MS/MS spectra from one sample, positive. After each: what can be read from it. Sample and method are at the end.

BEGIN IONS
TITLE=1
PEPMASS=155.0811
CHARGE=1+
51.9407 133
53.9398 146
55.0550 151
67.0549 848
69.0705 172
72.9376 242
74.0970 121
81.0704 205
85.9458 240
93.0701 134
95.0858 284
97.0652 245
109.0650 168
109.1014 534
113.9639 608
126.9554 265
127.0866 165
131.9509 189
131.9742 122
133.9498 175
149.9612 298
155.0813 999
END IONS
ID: Best ion formula, uncertain: C7H11N2O2+. RT 6 s.

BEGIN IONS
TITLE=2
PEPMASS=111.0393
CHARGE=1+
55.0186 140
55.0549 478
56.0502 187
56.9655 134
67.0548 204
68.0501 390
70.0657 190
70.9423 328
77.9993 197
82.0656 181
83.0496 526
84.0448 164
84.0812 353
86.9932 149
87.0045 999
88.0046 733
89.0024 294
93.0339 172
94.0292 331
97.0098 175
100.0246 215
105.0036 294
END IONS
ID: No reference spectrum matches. Formula: undetermined. RT 22 s.

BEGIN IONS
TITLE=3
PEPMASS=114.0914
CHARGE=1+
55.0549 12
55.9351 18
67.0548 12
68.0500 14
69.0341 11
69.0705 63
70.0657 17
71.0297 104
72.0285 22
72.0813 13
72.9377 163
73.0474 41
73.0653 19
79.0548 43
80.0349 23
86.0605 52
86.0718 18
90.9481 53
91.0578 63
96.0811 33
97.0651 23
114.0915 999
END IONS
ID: The ion is C6H12NO+. RT 71 s.

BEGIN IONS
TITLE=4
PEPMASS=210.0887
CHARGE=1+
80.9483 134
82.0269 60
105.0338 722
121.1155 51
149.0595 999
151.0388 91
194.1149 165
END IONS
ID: Best ion formula, uncertain: C9H17KNO2+. Another ion of the same compound would help confirm this. RT 71 s.

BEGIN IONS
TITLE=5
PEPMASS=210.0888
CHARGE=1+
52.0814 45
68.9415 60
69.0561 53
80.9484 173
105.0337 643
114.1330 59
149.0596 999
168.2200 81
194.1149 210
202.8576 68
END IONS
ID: The ion is C9H17KNO2+. Another ion of the same compound would help confirm this. RT 92 s.

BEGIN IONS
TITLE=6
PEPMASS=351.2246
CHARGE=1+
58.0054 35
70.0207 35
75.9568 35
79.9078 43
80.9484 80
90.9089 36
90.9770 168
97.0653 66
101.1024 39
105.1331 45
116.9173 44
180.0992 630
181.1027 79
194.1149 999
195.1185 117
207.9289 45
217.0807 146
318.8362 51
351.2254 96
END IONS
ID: Best ion formula, uncertain: C17H32N2NaO4+. Another ion of the same compound would help confirm this. RT 181 s.
Peak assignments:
- 97.0653 C6H9O+
- 180.0992 C8H15NNaO2+ loss of C9H17NO2
- 194.1149 C9H17NNaO2+ loss of C8H15NO2
- 351.2254 C17H32N2NaO4+ precursor

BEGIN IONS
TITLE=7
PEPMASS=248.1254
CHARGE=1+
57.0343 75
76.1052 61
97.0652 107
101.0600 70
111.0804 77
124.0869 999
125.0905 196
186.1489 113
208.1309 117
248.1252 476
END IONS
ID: Best ion formula, uncertain: C12H19NNaO3+. Another ion of the same compound would help confirm this. RT 182 s.
Peak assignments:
- 57.0343 C3H5O+ loss of C9H14NNaO2
- 97.0652 C6H9O+ loss of C6H10NNaO2
- 101.0600 C5H9O2+ loss of C7H10NNaO
- 111.0804 C7H11O+ loss of C5H8NNaO2
- 248.1252 C12H19NNaO3+ precursor

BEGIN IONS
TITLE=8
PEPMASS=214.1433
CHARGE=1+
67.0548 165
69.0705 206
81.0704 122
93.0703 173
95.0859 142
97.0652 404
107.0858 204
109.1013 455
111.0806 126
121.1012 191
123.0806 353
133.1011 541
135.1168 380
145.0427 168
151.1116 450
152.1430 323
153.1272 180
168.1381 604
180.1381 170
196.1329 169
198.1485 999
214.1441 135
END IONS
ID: The ion is C11H20NO3+. RT 187 s.
Peak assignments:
- 67.0548 C5H7+ loss of C6H13NO3
- 69.0705 C5H9+ loss of C6H11NO3
- 81.0704 C6H9+ loss of C5H11NO3
- 93.0703 C7H9+ loss of C4H11NO3
- 95.0859 C7H11+ loss of C4H9NO3
- 97.0652 C6H9O+ loss of C5H11NO2
- 107.0858 C8H11+ loss of C3H9NO3
- 109.1013 C8H13+ loss of C3H7NO3
- 111.0806 C7H11O+ loss of C4H9NO2
- 121.1012 C9H13+ loss of C2H7NO3
- 123.0806 C8H11O+ loss of C3H9NO2
- 133.1011 C10H13+ loss of CH7NO3
- 135.1168 C10H15+ loss of CH5NO3
- 151.1116 C10H15O+ loss of CH5NO2
- 152.1430 C10H18N+ loss of CH2O3
- 153.1272 C10H17O+ loss of CH3NO2
- 168.1381 C10H18NO+ loss of CH2O2
- 196.1329 C11H18NO2+ loss of H2O
- 214.1441 C11H20NO3+ precursor

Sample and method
Mass spectrometer: Q Exactive
Study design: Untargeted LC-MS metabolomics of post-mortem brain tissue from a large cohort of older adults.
This injection: run type: blank
Data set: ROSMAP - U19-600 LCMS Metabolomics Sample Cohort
